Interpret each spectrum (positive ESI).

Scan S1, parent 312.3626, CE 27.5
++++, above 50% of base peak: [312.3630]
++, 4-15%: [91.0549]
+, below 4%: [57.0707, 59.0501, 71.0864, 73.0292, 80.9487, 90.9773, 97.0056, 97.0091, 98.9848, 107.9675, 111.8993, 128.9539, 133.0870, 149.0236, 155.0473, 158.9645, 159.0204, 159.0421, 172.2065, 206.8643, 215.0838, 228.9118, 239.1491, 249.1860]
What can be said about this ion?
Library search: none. No formula scored well. By mass alone: 172.2065 C11H26N+, 91.0549 C7H7+, 73.0292 C3H5O2+, 71.0864 C5H11+, 59.0501 C3H7O+, 57.0707 C4H9+. It comes off at 5.4 min.

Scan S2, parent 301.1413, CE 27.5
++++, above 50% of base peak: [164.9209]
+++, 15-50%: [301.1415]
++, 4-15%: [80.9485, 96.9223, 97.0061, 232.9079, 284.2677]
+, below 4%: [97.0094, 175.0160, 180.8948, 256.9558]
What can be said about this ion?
Ion formula C16H22NaO4+; adduct and structure open. This ion alone may not settle the call. Some main peaks are unassigned, so the spectrum may be mixed. It comes off at 5.4 min.

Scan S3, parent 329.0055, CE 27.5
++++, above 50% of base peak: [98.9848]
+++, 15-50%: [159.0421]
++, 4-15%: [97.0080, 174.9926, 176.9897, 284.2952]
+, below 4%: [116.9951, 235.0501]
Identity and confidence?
Best ion formula, uncertain: C9H19Cl3O4P+. What was isolated is the M+2 isotope of that ion. It comes off at 5.3 min.

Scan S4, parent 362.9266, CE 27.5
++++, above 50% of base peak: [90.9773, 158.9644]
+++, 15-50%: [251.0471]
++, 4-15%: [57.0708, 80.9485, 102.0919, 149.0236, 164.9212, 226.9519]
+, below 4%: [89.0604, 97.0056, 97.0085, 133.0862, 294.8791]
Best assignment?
Probably not a sample metabolite as such: salt cluster ion, C5H5O10Na6+. Confidence 0.94. It comes off at 5.3 min.

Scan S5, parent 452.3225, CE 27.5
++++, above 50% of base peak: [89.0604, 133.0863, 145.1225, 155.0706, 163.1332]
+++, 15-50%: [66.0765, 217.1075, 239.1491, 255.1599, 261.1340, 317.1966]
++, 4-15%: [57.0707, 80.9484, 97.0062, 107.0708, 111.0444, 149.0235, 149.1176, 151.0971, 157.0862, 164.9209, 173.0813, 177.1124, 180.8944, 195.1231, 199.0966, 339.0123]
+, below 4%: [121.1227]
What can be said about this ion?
Likely Bis[2-(2-butoxyethoxy)ethyl] hexandioate, CCCCOCCOCCOC(=O)CCCCC(=O)OCCOCCOCCCC (C22H42O8, [M+NH4]+). Confidence 0.71. It comes off at 5.3 min.
Peaks: 57.0707 C4H9+ (*CCCC); 89.0604 C4H9O2+; 107.0708 C4H11O3+; 111.0444 C6H7O2+; 133.0863 C6H13O3+; 145.1225 C8H17O2+ (*CCOCCOCCCC); 149.0235 C8H5O3+; 149.1176 C7H17O3+; 151.0971 C6H15O4+; 155.0706 C8H11O3+; 157.0862 C8H13O3+; 163.1332 C8H19O3+ (*OCCOCCOCCCC); 173.0813 C8H13O4+; 177.1124 C8H17O4+; 195.1231 C8H19O5+; 199.0966 C10H15O4+; 217.1075 C10H17O5+; 239.1491 C10H23O6+
Chance of each structure for C22H42O8 [M+NH4]+: 0.71 Bis[2-(2-butoxyethoxy)ethyl] hexandioate, CCCCOCCOCCOC(=O)CCCCC(=O)OCCOCCOCCCC; 0.29 not listed

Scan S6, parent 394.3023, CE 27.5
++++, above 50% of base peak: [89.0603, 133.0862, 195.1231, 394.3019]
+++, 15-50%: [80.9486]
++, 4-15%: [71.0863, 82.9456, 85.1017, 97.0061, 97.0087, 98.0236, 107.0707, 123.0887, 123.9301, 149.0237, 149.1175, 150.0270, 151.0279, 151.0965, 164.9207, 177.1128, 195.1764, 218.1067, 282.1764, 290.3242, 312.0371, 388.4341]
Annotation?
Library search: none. No formula scored well. By mass alone: 149.1175 C7H17O3+, 107.0707 C4H11O3+, 98.0236 C4H4NO2+, 89.0603 C4H9O2+, 85.1017 C6H13+, 71.0863 C5H11+. The spectrum may be mixed. It comes off at 5.3 min.

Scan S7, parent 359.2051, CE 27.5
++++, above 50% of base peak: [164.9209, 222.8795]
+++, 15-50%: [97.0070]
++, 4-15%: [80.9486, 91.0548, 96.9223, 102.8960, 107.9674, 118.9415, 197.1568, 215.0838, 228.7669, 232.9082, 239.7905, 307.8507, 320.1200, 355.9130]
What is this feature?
Best ion formula, uncertain: C21H28NO4+. What was isolated is the M+1 isotope of that ion. The spectrum may be mixed. It comes off at 5.3 min.

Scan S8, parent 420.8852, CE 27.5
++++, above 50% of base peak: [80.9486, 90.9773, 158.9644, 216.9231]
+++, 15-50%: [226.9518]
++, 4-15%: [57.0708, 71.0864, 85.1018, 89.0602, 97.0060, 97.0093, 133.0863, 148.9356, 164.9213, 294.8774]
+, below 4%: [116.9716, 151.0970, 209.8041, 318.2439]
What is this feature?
Likely inorganic or metal-containing ion. Confidence 0.80. It comes off at 5.5 min.

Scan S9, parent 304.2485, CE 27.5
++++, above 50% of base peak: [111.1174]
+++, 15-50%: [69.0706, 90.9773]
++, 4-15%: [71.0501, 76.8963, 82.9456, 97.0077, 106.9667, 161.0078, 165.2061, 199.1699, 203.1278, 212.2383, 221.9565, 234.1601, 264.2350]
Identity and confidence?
Likely 2,2,4-Trimethyl-1,3-pentadienol diisobutyrate, CC(C)C(=O)OCC(C)(C)C(OC(=O)C(C)C)C(C)C (C16H30O4, [M+NH4]+). Class: Carboxylic acids and derivatives. A better scan would help confirm this. Confidence 0.83. It comes off at 5.2 min.
Peaks: 69.0706 C5H9+; 71.0501 C4H7O+ (*C(=O)C(C)C); 111.1174 C8H15+; 199.1699 C12H23O2+; 203.1278 C10H19O4+; 212.2383 C14H30N+ (C2H4O4 lost)
Chance of each structure for C16H30O4 [M+NH4]+: 0.83 2,2,4-Trimethyl-1,3-pentadienol diisobutyrate, CC(C)C(=O)OCC(C)(C)C(OC(=O)C(C)C)C(C)C; 0.17 not listed

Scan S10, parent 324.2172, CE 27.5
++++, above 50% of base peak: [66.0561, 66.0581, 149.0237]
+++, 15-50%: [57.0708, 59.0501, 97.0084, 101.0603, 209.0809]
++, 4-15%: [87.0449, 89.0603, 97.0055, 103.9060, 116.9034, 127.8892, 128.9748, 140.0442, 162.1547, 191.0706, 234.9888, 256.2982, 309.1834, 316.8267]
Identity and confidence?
Best ion formula, uncertain: C18H30NO4+. Class: Benzene and substituted derivatives. Confidence 0.84. It comes off at 5.4 min.
Peaks: 57.0708 C4H9+; 59.0501 C3H7O+; 87.0449 C4H7O2+; 101.0603 C5H9O2+; 149.0237 C8H5O3+; 209.0809 C11H13O4+
Chance of each structure for C18H26O4 [M+NH4]+: 0.07 4-O-heptyl 1-O-propyl benzene-1,4-dicarboxylate, CCCCCCCOC(=O)c1ccc(C(=O)OCCC)cc1; 0.04 CCCOC(=O)c1ccccc1C(=O)OC(C(C)C)C(C)C; 0.89 not listed

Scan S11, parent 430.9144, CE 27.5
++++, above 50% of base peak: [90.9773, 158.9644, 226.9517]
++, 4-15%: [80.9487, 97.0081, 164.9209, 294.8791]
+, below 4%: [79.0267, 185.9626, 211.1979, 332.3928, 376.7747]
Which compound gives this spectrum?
Probably not a sample metabolite as such: salt cluster ion, C6H6O12Na7+. Confidence 0.84. It comes off at 5.2 min.

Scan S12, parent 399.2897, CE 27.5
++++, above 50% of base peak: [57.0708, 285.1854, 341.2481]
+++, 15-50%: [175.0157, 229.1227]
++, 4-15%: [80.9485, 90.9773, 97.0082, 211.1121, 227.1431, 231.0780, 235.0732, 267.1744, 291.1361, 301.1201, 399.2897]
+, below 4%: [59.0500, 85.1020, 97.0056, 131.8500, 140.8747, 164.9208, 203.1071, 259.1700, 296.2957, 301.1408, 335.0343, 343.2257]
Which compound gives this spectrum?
Best ion formula, uncertain: C26H39O3+. Confidence 0.84. It comes off at 5.4 min.
Peaks: 57.0708 C4H9+; 211.1121 C15H15O+; 229.1227 C15H17O2+; 267.1744 C19H23O+; 285.1854 C19H25O2+; 341.2481 C23H33O2+ (C3H6O lost); 399.2897 C26H39O3+ (precursor)

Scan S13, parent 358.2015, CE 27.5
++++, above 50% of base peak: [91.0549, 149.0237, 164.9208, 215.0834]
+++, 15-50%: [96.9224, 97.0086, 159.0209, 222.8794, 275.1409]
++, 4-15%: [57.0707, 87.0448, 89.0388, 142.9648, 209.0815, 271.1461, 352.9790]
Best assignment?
Best ion formula, uncertain: C21H28NO4+. A better scan would help confirm this. Some main peaks are unassigned, so the spectrum may be mixed. It comes off at 5.4 min.

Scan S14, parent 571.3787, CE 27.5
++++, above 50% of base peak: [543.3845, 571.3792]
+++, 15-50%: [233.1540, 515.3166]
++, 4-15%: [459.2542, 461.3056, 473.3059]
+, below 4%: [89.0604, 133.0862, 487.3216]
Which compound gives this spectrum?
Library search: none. Formula candidates: C38H51O4+, score 0.88. If C38H51O4+: assigned ions: 543.3845 C37H51O3+, 515.3166 C34H43O4+, 473.3059 C32H41O3+, 461.3056 C31H41O3+, 459.2542 C30H35O4+, 233.1540 C15H21O2+. Mass differences fit CO to 543.3845, C4H8 to 515.3166. It comes off at 5.4 min.

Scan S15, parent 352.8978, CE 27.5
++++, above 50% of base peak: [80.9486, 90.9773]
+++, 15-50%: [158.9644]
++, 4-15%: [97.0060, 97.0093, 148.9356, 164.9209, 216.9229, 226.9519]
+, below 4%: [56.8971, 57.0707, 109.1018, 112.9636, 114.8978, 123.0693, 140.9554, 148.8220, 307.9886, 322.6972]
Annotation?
Likely inorganic or metal-containing ion. Confidence 0.80. It comes off at 5.3 min.

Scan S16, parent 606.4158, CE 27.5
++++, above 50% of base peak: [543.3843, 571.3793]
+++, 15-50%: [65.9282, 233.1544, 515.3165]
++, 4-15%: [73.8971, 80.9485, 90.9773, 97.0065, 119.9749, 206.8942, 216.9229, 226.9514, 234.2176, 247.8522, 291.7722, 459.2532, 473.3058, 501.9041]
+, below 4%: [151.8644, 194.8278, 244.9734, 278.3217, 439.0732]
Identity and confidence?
Best ion formula, uncertain: C38H56NO5+. Confidence 0.69. It comes off at 5.4 min.
Peaks: 233.1544 C15H21O2+; 473.3058 C32H41O3+; 543.3843 C37H51O3+ (CH5NO2 lost); 571.3793 C38H51O4+ (H2O + NH3 lost)

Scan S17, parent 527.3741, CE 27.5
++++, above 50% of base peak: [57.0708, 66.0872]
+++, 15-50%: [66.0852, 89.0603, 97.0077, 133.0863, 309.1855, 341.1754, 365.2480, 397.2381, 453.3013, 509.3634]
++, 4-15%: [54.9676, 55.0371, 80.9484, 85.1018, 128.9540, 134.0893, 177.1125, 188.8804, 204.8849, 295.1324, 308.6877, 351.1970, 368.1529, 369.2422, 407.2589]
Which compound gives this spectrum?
C33H51O5+; most likely C33H50O5 as [M+H]+. No structure assigned. Class: Benzene and substituted derivatives. Confidence 0.83. It comes off at 5.2 min.
Peaks: 57.0708 C4H9+; 85.1018 C6H13+; 309.1855 C21H25O2+; 341.1754 C21H25O4+; 365.2480 C25H33O2+; 397.2381 C25H33O4+; 453.3013 C29H41O4+ (C4H10O lost); 509.3634 C33H49O4+ (H2O lost)

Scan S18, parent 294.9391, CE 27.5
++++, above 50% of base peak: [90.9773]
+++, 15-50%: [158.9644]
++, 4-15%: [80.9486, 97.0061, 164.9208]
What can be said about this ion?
Likely inorganic or metal-containing ion. Confidence 0.80. It comes off at 5.4 min.

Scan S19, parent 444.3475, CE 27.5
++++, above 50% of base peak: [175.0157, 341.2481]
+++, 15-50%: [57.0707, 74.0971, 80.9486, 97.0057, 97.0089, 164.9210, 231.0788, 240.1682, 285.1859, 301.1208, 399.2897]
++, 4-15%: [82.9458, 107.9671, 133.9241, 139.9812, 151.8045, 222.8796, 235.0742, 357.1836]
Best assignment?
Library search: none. No formula scored well. Mass differences fit C2H7N to 399.2897. By mass alone: 74.0971 C4H12N+, 57.0707 C4H9+. It comes off at 5.4 min.

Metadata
Organism: Homo sapiens
MS platform: Thermo Q Exactive Orbitrap
Extract: hexane phase
Time: day 12
Treatment: adipogenic differentiation cocktail
Method: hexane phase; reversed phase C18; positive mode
Material: Adipocyte spheroids
Strain: TERT-hWA
Dataset: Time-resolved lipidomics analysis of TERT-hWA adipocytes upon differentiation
